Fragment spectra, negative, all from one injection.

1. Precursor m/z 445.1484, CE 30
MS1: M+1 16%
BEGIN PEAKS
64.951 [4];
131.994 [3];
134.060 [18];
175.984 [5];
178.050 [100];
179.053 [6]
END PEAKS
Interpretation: Ranked ion formulas (unconfirmed): C18H25N2O11- 0.09. It comes off at 5.7 min.

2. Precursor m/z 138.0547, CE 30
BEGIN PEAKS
93.033 [100] <C6H5O->;
93.044 [18];
94.028 [34] <C5H4NO->;
94.036 [14];
95.023 [6];
108.044 [5] <C6H6NO->;
111.007 [5];
120.044 [3];
123.031 [5];
138.055 [51] <C7H8NO2- (precursor)>
END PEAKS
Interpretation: C7H8NO2-; most likely C7H9NO2 as [M-H]-. No structure assigned. The spectrum may be mixed. It comes off at 5.8 min.
Possible structures for C7H9NO2 [M-H]- (probability): 3,4-Dihydroxybenzylamine, NCc1ccc(O)c(O)c1 10%; none of these 90%

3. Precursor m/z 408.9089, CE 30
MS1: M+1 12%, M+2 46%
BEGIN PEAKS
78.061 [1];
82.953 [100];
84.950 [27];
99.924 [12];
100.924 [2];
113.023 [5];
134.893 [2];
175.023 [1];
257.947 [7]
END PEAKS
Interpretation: Reads as inorganic or metal-containing ion. It comes off at 5.9 min.

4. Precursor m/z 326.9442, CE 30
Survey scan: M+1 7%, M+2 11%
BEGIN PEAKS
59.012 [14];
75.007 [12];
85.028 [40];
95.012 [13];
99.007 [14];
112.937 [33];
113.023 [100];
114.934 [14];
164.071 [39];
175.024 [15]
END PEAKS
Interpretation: Low-mass fragments fit 75.007 C2H3O3-, 59.012 C2H3O2-. It comes off at 5.8 min.

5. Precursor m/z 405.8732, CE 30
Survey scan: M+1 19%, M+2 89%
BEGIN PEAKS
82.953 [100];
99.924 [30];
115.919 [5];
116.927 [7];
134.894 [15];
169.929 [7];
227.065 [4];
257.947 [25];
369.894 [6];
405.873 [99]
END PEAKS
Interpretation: Reads as inorganic or metal-containing ion. It comes off at 5.9 min.

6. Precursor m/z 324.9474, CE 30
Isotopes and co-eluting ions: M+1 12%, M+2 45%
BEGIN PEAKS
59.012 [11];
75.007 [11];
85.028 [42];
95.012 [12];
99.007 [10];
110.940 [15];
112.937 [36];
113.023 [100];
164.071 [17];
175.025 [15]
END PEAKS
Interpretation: Low-mass fragments fit 75.007 C2H3O3-, 59.012 C2H3O2-. It comes off at 5.8 min.

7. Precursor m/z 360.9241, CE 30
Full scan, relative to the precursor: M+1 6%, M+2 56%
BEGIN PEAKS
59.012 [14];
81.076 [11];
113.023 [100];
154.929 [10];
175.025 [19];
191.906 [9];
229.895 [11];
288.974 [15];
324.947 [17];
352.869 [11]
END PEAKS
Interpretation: Precursor loses HCl to 324.947. Low-mass fragments fit 59.012 C2H3O2-. It comes off at 5.9 min.

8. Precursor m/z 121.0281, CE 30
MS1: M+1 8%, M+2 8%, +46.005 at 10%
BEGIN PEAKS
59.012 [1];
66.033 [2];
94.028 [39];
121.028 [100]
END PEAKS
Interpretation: Ion formula probably C7H5O2-. It comes off at 5.7 min.

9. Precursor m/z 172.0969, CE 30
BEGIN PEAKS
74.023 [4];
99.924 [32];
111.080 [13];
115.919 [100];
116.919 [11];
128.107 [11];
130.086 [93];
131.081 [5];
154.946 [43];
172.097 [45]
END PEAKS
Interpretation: C8H14NO3-; most likely C8H15NO3 as [M-H]-. No structure assigned. The spectrum may be mixed. It comes off at 5.8 min.

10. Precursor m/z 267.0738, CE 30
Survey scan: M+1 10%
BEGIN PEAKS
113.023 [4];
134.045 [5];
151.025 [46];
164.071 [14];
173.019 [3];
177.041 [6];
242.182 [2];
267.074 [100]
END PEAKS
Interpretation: Ranked ion formulas (unconfirmed): C8H16N2O6P- 0.37; C10H11N4O5- 0.31. It comes off at 5.7 min.

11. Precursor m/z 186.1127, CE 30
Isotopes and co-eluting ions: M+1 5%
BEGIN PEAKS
99.924 [15];
115.074 [3];
116.927 [13];
125.096 [99] <C8H13O->;
141.090 [8] <C8H13O2->;
142.086 [15] <C7H12NO2->;
142.122 [3];
156.958 [4];
169.087 [3];
186.113 [100] <C9H16NO3- (precursor)>
END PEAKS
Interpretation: Tentatively 9-amino-9-oxononanoic acid, NC(=O)CCCCCCCC(=O)O (C9H17NO3, [M-H]-). It comes off at 5.8 min.
Possible structures for C9H17NO3 [M-H]- (probability): 9-amino-9-oxononanoic acid, NC(=O)CCCCCCCC(=O)O 56%; 8-amino-2-methyl-8-oxooctanoic acid, CC(CCCCCC(N)=O)C(=O)O 4%; none of these 40%

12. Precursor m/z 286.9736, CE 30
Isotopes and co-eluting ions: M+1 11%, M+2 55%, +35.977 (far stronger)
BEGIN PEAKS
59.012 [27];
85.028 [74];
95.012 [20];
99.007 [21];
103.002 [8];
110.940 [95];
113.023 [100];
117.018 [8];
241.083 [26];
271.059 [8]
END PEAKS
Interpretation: Precursor loses C6H8O6 to 110.940. Low-mass fragments fit 59.012 C2H3O2-. Ranked ion formulas (unconfirmed): C6H9O9P2- 0.23. It comes off at 5.9 min.

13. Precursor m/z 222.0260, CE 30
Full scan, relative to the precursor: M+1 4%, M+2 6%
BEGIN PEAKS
59.012 [2];
92.982 [100] <C2H5S2->;
125.021 [1];
148.006 [2]
END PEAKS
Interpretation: Ion formula probably C7H12NO3S2-. It comes off at 5.8 min.
Possible structures for C7H13NO3S2 [M-H]- (probability): Bucillamine, CC(C)(S)C(=O)NC(CS)C(=O)O 10%; none of these 90%

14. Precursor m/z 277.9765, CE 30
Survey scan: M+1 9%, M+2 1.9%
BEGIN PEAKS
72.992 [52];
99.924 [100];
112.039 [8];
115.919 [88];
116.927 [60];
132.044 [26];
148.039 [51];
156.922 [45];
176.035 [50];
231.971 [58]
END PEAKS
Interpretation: Precursor loses CH2O2 to 231.971. Low-mass fragments fit 72.992 C2HO3-. It comes off at 5.7 min.

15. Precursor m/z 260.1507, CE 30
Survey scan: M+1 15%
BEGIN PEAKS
74.023 [100] <C2H4NO2->;
181.051 [5];
218.031 [3];
260.151 [92]
END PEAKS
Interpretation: C12H22NO5-; most likely C12H23NO5 as [M-H]-. No structure assigned. Class: Carboxylic acids and derivatives. A better scan would help confirm this. It comes off at 5.9 min.

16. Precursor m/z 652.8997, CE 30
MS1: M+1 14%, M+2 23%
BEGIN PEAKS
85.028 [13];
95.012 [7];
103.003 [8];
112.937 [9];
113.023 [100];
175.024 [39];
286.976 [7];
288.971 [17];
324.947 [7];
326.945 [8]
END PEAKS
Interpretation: Low-mass fragments fit 103.003 C3H3O4-. It comes off at 5.9 min.

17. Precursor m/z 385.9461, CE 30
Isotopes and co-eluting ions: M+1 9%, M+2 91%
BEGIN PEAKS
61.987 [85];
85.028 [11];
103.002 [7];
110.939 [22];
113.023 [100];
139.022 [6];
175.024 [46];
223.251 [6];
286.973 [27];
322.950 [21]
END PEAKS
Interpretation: Low-mass fragments fit 103.002 C3H3O4-. Ranked ion formulas (unconfirmed): C14H6Cl2NO8- 0.12; C11H10Cl2NO8S- 0.09. It comes off at 5.9 min.

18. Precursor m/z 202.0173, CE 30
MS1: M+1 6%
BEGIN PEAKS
79.956 [3];
80.964 [9] <HO3S->;
94.028 [73] <C5H4NO->;
95.031 [3];
102.059 [2];
116.927 [3];
139.111 [14];
169.971 [3];
183.102 [5];
202.017 [100] <C7H8NO4S- (precursor)>
END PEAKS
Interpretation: C7H8NO4S-; most likely C7H9NO4S as [M-H]-. No structure assigned. It comes off at 5.9 min.

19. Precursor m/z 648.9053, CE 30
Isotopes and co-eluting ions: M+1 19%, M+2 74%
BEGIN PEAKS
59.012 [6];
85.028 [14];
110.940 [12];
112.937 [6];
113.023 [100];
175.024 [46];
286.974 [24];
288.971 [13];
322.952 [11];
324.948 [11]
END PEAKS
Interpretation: Low-mass fragments fit 59.012 C2H3O2-. Ranked ion formulas (unconfirmed): C16H11O24P2- 0.19. It comes off at 5.9 min.

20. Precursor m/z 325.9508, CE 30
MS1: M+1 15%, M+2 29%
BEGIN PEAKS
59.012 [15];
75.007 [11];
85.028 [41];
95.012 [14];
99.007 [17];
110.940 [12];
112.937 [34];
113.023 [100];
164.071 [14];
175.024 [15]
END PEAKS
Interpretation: Low-mass fragments fit 75.007 C2H3O3-, 59.012 C2H3O2-. It comes off at 5.9 min.

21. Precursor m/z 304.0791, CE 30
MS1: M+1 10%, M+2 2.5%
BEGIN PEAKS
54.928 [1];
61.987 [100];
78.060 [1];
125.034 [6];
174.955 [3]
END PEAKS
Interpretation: Ion formula probably C13H15NNaO6-. Class: Carboxylic acids and derivatives. This ion alone may not settle the call. It comes off at 5.7 min.

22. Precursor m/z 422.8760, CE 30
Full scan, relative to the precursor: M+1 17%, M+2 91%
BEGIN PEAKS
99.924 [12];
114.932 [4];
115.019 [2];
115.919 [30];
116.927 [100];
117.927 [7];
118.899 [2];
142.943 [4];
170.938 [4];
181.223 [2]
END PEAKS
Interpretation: Reads as inorganic or metal-containing ion. It comes off at 5.9 min.

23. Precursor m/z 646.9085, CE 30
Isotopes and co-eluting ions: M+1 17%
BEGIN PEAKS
59.012 [4] <C2H3O2->;
85.028 [15] <C4H5O2->;
95.012 [5] <C5H3O2->;
99.007 [7] <C4H3O3->;
103.002 [7] <C3H3O4->;
110.940 [18] <C2HCl2O->;
113.023 [100] <C5H5O3->;
175.024 [45] <C6H7O6->;
286.974 [33];
322.951 [23]
END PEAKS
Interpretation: Ion formula probably C16H21Cl6O14-. This ion alone may not settle the call. It comes off at 5.9 min.

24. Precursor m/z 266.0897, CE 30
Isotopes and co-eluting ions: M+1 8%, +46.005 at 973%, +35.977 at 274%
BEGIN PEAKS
134.046 [100] <C5H4N5->;
135.050 [2];
151.025 [10] <C5H3N4O2->;
164.070 [5];
266.090 [5] <C10H12N5O4- (precursor)>
END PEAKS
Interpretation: Tentatively Adenosine, Nc1ncnc2c1ncn2C1OC(CO)C(O)C1O (C10H13N5O4, [M-H]-). This ion alone may not settle the call. It comes off at 5.7 min.

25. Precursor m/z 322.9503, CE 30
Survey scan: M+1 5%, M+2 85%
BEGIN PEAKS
59.012 [13] <C2H3O2->;
71.012 [4] <C3H3O2->;
75.007 [8] <C2H3O3->;
85.028 [35] <C4H5O2->;
95.012 [16] <C5H3O2->;
99.007 [14] <C4H3O3->;
103.002 [4];
110.940 [54] <C2HCl2O->;
113.023 [100] <C5H5O3->;
175.024 [12] <C6H7O6->
END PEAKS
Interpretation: [M-H]- of C8H11Cl3O7; a weak lead is Urochloralic acid, O=C(O)C1OC(OCC(Cl)(Cl)Cl)C(O)C(O)C1O or something close to it. Class: Organooxygen compounds. It comes off at 5.8 min.
Possible structures for C8H11Cl3O7 [M-H]- (probability): Urochloralic acid, O=C(O)C1OC(OCC(Cl)(Cl)Cl)C(O)C(O)C1O 33%; O=C(O)C1OC(OC(Cl)(Cl)CCl)C(O)C(O)C1O 12%; O=C(O)C1OC(OC(Cl)C(Cl)Cl)C(O)C(O)C1O (in silico) 5%; none of these 50%

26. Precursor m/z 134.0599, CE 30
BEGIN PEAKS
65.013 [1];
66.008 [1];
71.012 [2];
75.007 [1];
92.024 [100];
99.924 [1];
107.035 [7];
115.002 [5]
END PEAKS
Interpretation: Ion formula probably C8H8NO-. The spectrum may be mixed. It comes off at 5.7 min.

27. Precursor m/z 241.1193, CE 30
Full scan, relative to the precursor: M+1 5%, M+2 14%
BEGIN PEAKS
70.886 [3];
82.028 [4] <C4H4NO->;
109.039 [4] <C5H5N2O->;
141.102 [3];
160.039 [33] <C9H6NO2->;
161.042 [17];
197.130 [100] <C10H17N2O2->;
198.133 [5];
241.120 [84] <C11H17N2O4- (precursor)>
END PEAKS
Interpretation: C11H17N2O4-; most likely C11H18N2O4 as [M-H]-. No structure assigned. Class: Carboxylic acids and derivatives. A better scan would help confirm this. It comes off at 5.9 min.
Possible structures for C11H18N2O4 [M-H]- (probability): Pyroglutamylleucine, CC(C)CC(NC(=O)C1CCC(=O)N1)C(=O)O 37%; PyroglutamylIsoleucine, CCC(C)C(NC(=O)C1CCC(=O)N1)C(=O)O 25%; 2-[(5-oxopyrrolidine-2-carbonyl)amino]hexanoic acid, CCCCC(NC(=O)C1CCC(=O)N1)C(=O)O 5%; none of these 33%

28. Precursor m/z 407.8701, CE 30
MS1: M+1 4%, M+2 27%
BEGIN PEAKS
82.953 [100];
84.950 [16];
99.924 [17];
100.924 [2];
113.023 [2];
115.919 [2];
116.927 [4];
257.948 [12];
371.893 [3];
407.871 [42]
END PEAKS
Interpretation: Reads as inorganic or metal-containing ion. It comes off at 5.9 min.

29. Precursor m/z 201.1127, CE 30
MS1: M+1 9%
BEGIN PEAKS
70.994 [4];
80.964 [4];
86.893 [5];
94.028 [39];
118.989 [5];
139.112 [50] <C9H15O->;
158.060 [10];
183.102 [30] <C10H15O3->;
201.112 [100] <C10H17O4- (precursor)>
END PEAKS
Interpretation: Tentatively Sebacic acid, O=C(O)CCCCCCCCC(=O)O (C10H18O4, [M-H]-). Class: Fatty Acyls. It comes off at 6.0 min.
Possible structures for C10H18O4 [M-H]- (probability): Sebacic acid, O=C(O)CCCCCCCCC(=O)O 51%; 4,5-dimethyloctanedioic acid, CC(CCC(=O)O)C(C)CCC(=O)O 5%; none of these 44%

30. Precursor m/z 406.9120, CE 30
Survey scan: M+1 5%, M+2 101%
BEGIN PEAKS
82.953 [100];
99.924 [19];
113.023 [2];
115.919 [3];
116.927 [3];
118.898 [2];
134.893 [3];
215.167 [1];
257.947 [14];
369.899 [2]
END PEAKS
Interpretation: Reads as inorganic or metal-containing ion. It comes off at 5.9 min.

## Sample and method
Species: Mus musculus
Mass spectrometer: Thermo Q Exactive Orbitrap
Preparation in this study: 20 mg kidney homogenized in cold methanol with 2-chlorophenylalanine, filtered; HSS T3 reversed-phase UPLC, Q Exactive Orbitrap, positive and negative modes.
Run details: method: negative mode; time: day 21 after surgery; strain: C57BL/6; material: kidney; treatment: unilateral ischemia-reperfusion (UIR)
Data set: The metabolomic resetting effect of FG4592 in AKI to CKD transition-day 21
